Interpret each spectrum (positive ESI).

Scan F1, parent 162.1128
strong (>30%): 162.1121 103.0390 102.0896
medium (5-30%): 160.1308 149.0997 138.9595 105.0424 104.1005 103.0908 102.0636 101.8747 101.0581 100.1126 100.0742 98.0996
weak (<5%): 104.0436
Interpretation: Ion formula C7H16NO3+; adduct and structure open. It comes off at 0.3 min.

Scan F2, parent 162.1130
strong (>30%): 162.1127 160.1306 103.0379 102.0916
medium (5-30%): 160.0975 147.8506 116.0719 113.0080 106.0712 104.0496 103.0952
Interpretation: Ion formula C7H16NO3+; adduct and structure open. A better scan would help confirm this. It comes off at 0.3 min.
Peak assignments: 102.0916: C5H12NO+ (loss of C2H4O2); 103.0379: C4H7O3+ (loss of C3H9N); 162.1127: C7H16NO3+ (precursor)

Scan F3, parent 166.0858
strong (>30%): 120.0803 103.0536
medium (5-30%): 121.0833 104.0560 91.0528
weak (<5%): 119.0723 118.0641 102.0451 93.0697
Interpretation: [M+H]+ of C9H11NO2; best candidate, uncertain: Phenylalanine, NC(Cc1ccccc1)C(=O)O. It comes off at 0.5 min.
Structure candidates for C9H11NO2 [M+H]+, most likely first: 67% Phenylalanine, NC(Cc1ccccc1)C(=O)O; 33% other
Peak assignments: 91.0528: C7H7+ (loss of C2H5NO2); 103.0536: C8H7+ (loss of CH5NO2); 118.0641: C8H8N+ (loss of CH4O2); 120.0803: C8H10N+ (loss of CH2O2)

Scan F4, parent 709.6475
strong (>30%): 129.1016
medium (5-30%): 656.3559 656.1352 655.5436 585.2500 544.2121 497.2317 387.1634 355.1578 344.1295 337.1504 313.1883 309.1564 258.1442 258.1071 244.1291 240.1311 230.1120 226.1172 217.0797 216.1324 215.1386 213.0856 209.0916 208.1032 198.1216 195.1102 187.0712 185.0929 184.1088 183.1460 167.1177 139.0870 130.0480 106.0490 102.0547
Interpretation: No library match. No formula scored well. Small ions: 167.1177 C9H15N2O+, 106.0490 C3H8NO3+, 102.0547 C4H8NO2+. It comes off at 3.8 min.

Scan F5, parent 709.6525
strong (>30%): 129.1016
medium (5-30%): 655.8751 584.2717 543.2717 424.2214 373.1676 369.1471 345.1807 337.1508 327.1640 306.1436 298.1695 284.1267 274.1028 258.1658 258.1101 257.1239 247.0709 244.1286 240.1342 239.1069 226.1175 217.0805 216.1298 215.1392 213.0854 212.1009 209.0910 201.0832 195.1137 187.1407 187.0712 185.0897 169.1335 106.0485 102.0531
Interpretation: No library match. No formula scored well. Small ions: 169.1335 C9H17N2O+, 106.0485 C3H8NO3+. It comes off at 4.0 min.

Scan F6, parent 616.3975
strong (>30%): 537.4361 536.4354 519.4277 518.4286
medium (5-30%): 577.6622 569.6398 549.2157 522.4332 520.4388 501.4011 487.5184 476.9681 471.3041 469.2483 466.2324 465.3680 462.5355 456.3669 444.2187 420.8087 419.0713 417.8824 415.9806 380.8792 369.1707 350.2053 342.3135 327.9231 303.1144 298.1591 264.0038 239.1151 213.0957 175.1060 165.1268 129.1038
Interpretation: Ion formula probably C31H58N3O7S+. A better scan would help confirm this. It comes off at 5.1 min.

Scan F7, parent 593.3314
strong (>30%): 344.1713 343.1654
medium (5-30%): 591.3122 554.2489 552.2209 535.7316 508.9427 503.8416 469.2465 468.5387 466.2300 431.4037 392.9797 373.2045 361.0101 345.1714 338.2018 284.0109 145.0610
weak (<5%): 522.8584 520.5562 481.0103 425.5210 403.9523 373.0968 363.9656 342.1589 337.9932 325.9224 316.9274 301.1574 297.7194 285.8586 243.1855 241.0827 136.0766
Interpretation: Ion C33H45N4O6+, likely [M+H]+ of C33H44N4O6; structure open. Class: Tetrapyrroles and derivatives. A better scan would help confirm this. It comes off at 5.2 min.
Structure candidates for C33H44N4O6 [M+H]+, most likely first: 10% CCC1=C(C)C(=O)NC1CC1=NC(=Cc2[nH]c(CC3NC(=O)C(CC)C3C)c(C)c2CCC(=O)O)C(CCC(=O)O)=C1C (in silico); 3% CCC=C(C)C(Cc1[nH]c(C=C2N=C(CC3NC(=O)C(C)=C3CC)C(C)=C2CCC(=O)O)c(CCC(=O)O)c1C)NC=O; 87% other
Peak assignments: 145.0610: C5H9N2O3+; 243.1855: C16H23N2+; 301.1574: C22H21O+; 342.1589: C22H20N3O+; 373.2045: C16H29N4O6+; 466.2300: C26H32N3O5+; 469.2465: C30H33N2O3+

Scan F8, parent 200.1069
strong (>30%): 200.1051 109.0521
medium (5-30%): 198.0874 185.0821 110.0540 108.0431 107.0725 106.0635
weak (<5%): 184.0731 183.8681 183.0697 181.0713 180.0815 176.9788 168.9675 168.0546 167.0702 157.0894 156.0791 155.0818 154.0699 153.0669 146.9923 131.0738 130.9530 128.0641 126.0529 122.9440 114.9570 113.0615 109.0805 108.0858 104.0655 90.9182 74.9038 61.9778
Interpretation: [M+H]+ of C13H13NO; a weak lead is p-(p-Toluidino)phenol, Cc1ccc(Nc2ccc(O)cc2)cc1 or something close to it. A better scan would help confirm this. It comes off at 6.7 min.
Structure candidates for C13H13NO [M+H]+, most likely first: 33% p-(p-Toluidino)phenol, Cc1ccc(Nc2ccc(O)cc2)cc1; 67% other
Peak assignments: 106.0635: C7H8N+ (loss of C6H6O); 107.0725: C7H9N+•; 108.0431: C6H6NO+ (loss of C7H8); 109.0521: C6H7NO+•; 156.0791: C11H10N+ (loss of C2H4O); 200.1051: C13H14NO+ (precursor)

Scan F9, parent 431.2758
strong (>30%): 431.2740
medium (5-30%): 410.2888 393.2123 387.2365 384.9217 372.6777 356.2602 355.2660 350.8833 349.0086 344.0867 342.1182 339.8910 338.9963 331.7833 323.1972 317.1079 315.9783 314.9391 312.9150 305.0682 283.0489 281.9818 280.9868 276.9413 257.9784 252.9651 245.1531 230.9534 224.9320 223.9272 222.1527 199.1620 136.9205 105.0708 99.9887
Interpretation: Ion formula C24H40NaO5+; adduct and structure open. A better scan would help confirm this. It comes off at 6.8 min.

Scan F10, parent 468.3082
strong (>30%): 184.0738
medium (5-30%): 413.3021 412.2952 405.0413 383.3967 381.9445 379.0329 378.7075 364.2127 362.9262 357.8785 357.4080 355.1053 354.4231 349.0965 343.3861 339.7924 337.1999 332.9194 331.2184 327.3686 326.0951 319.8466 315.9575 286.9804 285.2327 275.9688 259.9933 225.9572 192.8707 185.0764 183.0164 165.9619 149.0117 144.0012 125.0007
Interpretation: Ion formula probably C22H47NO7P+. Class: Glycerophospholipids. It comes off at 7.8 min.
Peak assignments: 413.3021: C20H46O6P+ (loss of C2HNO)

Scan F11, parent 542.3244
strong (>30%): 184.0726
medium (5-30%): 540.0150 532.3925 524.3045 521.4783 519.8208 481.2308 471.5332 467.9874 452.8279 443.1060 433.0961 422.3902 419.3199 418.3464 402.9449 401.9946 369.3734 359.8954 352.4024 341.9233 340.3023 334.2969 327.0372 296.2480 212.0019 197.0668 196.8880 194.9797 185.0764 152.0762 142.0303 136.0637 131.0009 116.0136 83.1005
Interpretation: A weak lead: LPC 20:5, C28H48NO7P, [M+H]+. Much of the strong signal is not assigned to this ion. It comes off at 8.0 min.

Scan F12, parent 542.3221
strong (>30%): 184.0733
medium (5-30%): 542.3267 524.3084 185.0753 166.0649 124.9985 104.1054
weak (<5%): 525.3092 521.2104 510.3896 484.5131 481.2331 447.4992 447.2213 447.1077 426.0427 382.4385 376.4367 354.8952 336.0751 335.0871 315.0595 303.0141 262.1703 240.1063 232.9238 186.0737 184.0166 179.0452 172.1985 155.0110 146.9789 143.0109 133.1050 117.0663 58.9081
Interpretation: Likely the lipid LPC 20:5 (C28H48NO7P, [M+H]+). It comes off at 8.1 min.
Peak assignments: 104.1054: C5H14NO+; 124.9985: C2H6O4P+; 166.0649: C12H8N+; 524.3084: C28H47NO6P+ (loss of H2O); 542.3267: C28H49NO7P+ (precursor)

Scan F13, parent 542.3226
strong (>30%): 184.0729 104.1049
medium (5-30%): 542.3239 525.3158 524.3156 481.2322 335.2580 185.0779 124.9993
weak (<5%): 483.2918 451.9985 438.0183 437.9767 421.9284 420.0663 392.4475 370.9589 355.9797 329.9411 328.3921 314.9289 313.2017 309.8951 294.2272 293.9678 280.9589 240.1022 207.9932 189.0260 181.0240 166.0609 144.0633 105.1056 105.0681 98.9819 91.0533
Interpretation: Likely the lipid LPC 20:5 (C28H48NO7P, [M+H]+). A better scan would help confirm this. It comes off at 8.1 min.
Peak assignments: 124.9993: C2H6O4P+; 181.0240: C5H10O5P+; 335.2580: C21H35O3+; 542.3239: C28H49NO7P+ (precursor)

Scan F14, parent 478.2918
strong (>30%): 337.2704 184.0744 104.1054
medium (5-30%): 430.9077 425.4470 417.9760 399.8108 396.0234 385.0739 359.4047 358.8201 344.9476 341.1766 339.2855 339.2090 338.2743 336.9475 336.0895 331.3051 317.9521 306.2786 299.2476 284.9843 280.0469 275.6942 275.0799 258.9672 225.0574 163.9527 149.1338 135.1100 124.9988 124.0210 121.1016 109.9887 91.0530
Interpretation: Ion formula probably C23H45NO7P+. Class: Glycerophospholipids. It comes off at 8.3 min.
Peak assignments: 91.0530: C7H7+; 104.1054: C5H14NO+; 124.9988: C2H6O4P+; 306.2786: C20H36NO+; 337.2704: C21H37O3+; 339.2855: C21H39O3+

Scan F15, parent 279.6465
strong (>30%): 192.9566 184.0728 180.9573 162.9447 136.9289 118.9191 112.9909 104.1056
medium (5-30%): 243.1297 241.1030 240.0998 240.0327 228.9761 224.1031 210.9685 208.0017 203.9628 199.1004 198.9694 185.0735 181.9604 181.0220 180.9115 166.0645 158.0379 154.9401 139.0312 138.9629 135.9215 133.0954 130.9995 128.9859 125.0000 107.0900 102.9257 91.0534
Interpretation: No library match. No formula scored well. It comes off at 8.5 min.

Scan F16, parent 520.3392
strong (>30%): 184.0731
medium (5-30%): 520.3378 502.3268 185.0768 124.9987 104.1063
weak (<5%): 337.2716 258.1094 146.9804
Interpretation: Ion C26H51NO7P+, likely [M+H]+ of C26H50NO7P; structure open. Class: Glycerophospholipids. It comes off at 8.5 min.
Peak assignments: 104.1063: C5H14NO+; 124.9987: C2H6O4P+; 502.3268: C26H49NO6P+ (loss of H2O); 520.3378: C26H51NO7P+ (precursor)

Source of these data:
Source: Mus musculus
MS platform: maXis
Preparation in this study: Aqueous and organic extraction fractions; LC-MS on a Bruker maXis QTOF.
Sample metadata: extract: aqueous
Study: Mouse dataset
